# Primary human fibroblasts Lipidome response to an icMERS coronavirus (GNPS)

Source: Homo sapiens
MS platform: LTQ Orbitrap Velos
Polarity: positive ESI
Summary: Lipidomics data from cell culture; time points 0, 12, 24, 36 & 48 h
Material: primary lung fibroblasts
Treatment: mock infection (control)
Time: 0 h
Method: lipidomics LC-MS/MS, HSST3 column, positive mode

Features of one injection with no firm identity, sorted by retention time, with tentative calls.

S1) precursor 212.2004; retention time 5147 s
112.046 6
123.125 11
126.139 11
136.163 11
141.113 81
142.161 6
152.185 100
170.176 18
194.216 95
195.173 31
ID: Best ion formula, uncertain: C13H26NO+. Some main peaks are unassigned, so the spectrum may be mixed.

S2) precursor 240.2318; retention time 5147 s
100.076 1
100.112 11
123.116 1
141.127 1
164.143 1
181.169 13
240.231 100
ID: Best ion formula, uncertain: C15H30NO+.

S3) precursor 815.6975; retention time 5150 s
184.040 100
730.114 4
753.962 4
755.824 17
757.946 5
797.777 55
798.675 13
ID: Best ion formula, uncertain: C47H96N2O6P+.

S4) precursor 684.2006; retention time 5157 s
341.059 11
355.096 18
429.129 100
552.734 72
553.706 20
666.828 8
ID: Reads as siloxane background ion. A better scan would help confirm this. Confidence 0.93.

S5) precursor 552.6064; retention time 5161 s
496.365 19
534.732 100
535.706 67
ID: Best ion formula, uncertain: C37H78NO+.

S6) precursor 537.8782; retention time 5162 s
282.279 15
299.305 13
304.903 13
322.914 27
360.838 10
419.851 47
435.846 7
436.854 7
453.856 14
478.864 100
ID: Reads as inorganic or metal-containing ion. Confidence 0.80.

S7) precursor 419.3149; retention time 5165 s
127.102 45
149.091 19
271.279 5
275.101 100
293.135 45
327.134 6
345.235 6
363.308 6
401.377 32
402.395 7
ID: Best ion formula, uncertain: C26H43O4+. A better scan would help confirm this. Some main peaks are unassigned, so the spectrum may be mixed.

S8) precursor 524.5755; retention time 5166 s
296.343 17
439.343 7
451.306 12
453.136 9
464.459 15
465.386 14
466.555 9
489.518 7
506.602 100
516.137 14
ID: Best ion formula, uncertain: C35H74NO+. A better scan would help confirm this.

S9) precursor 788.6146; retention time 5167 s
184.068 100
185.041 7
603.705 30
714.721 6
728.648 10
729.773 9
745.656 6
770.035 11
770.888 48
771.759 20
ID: Best ion formula, uncertain: C44H87NO8P+. Some main peaks are unassigned, so the spectrum may be mixed.

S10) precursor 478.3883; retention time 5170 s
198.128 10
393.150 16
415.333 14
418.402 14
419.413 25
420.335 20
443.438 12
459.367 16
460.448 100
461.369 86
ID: Best ion formula, uncertain: C29H52NO4+.

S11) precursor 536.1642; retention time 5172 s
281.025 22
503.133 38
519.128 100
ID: Reads as siloxane background ion. A better scan would help confirm this. Confidence 0.93.

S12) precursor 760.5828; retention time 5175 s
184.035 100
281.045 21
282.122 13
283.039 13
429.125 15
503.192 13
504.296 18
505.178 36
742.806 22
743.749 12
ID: Ion formula C42H83NO8P+; adduct and structure open.

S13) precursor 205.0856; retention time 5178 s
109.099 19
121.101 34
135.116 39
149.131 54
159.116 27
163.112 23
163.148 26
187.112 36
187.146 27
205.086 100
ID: Best ion formula, uncertain: C12H13O3+. A better scan would help confirm this.

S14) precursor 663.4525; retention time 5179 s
439.202 12 C26H32O4P+
495.264 100 C30H40O4P+
551.326 77 C34H48O4P+
607.389 23 C38H56O4P+
ID: [M+H]+ of C42H63O4P; probably Tris(2,4-di-tert-butylphenyl)phosphate, CC(C)(C)c1ccc(OP(=O)(Oc2ccc(C(C)(C)C)cc2C(C)(C)C)Oc2ccc(C(C)(C)C)cc2C(C)(C)C)c(C(C)(C)C)c1 or a near isomer. Likely class: Organic phosphoric acids and derivatives. Confidence 0.75.
Candidates for C42H63O4P [M+H]+, with the chance of each: Tris(2,4-di-tert-butylphenyl)phosphate, CC(C)(C)c1ccc(OP(=O)(Oc2ccc(C(C)(C)C)cc2C(C)(C)C)Oc2ccc(C(C)(C)C)cc2C(C)(C)C)c(C(C)(C)C)c1 0.49 | tris(3,5-ditert-butylphenyl) phosphate, CC(C)(C)c1cc(OP(=O)(Oc2cc(C(C)(C)C)cc(C(C)(C)C)c2)Oc2cc(C(C)(C)C)cc(C(C)(C)C)c2)cc(C(C)(C)C)c1 0.04 | not listed 0.47

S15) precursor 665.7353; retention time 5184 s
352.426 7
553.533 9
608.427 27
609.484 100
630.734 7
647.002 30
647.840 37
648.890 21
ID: Reads as inorganic or metal-containing ion. A better scan would help confirm this. Confidence 0.67.

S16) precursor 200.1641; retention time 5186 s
98.096 14 C6H12N+
116.107 83 C6H14NO+
139.123 32
140.106 10 C8H14NO+
140.126 22
158.117 100 C8H16NO2+
200.164 42 C11H22NO2+ precursor
ID: Likely formula C11H21NO2 ([M+H]+, ion C11H22NO2+). Confidence 0.74.

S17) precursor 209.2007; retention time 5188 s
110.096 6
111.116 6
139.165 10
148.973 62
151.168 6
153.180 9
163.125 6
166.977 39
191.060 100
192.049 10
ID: Ion formula C13H25N2+; adduct and structure open. A better scan would help confirm this. Some main peaks are unassigned, so the spectrum may be mixed.

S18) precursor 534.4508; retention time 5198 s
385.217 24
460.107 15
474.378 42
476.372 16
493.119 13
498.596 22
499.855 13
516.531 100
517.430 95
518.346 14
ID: Best ion formula, uncertain: C33H60NO4+. A better scan would help confirm this.

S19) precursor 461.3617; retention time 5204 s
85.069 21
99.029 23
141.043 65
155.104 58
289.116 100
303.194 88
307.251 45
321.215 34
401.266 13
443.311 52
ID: Best ion formula, uncertain: C29H49O4+. Some main peaks are unassigned, so the spectrum may be mixed.

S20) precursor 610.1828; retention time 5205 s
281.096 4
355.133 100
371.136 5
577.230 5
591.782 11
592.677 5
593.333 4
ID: Reads as siloxane background ion. A better scan would help confirm this. Confidence 0.93.

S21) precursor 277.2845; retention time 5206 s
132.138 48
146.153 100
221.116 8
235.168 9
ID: By mass alone: 146.153 C8H20NO+, 132.138 C7H18NO+. No formula scored well. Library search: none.

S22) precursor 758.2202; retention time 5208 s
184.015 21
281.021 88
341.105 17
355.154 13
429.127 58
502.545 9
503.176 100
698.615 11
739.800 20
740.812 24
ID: Reads as siloxane background ion. A better scan would help confirm this. Confidence 0.93.

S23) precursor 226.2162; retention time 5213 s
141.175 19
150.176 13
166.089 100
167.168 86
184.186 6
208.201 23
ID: Best ion formula, uncertain: C14H28NO+. A better scan would help confirm this. Some main peaks are unassigned, so the spectrum may be mixed.

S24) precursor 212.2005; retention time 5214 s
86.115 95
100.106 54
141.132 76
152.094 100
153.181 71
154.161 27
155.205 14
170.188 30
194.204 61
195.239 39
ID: Best ion formula, uncertain: C13H26NO+. A better scan would help confirm this. Some main peaks are unassigned, so the spectrum may be mixed.

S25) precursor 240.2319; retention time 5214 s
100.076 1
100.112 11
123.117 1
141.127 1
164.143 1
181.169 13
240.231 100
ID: Best ion formula, uncertain: C15H30NO+.

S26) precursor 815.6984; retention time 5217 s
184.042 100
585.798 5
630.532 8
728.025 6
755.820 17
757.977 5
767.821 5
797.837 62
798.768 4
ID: Best ion formula, uncertain: C47H96N2O6P+. Some main peaks are unassigned, so the spectrum may be mixed.

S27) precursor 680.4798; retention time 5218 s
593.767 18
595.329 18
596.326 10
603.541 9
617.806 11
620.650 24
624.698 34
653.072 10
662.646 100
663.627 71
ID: Best ion formula, uncertain: C42H67NO4P+. Another ion of the same compound would help confirm this. Some main peaks are unassigned, so the spectrum may be mixed.

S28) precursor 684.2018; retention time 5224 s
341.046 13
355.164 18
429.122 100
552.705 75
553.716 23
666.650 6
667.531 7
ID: Reads as siloxane background ion. A better scan would help confirm this. Confidence 0.93.

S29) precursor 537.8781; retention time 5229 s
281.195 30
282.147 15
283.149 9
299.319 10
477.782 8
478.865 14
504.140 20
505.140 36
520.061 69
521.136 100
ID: Reads as inorganic or metal-containing ion. A better scan would help confirm this. Confidence 0.78.

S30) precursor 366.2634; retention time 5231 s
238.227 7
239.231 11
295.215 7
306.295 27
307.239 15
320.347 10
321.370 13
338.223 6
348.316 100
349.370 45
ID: Best ion formula, uncertain: C21H36NO4+. A better scan would help confirm this. Some main peaks are unassigned, so the spectrum may be mixed.

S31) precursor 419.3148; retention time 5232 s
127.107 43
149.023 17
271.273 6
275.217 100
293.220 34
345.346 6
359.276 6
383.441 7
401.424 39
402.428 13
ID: Best ion formula, uncertain: C26H43O4+. A better scan would help confirm this. Some main peaks are unassigned, so the spectrum may be mixed.

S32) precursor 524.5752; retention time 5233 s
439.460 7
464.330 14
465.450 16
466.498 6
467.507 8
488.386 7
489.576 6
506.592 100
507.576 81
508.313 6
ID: Best ion formula, uncertain: C35H74NO+.

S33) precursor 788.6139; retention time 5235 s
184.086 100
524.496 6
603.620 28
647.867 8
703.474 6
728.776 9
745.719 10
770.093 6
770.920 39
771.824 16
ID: Best ion formula, uncertain: C44H87NO8P+. Likely class: Glycerophospholipids. Confidence 0.58.

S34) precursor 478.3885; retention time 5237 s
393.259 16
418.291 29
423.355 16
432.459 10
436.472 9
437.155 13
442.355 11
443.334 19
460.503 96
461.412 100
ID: Best ion formula, uncertain: C29H52NO4+. A better scan would help confirm this. Some main peaks are unassigned, so the spectrum may be mixed.
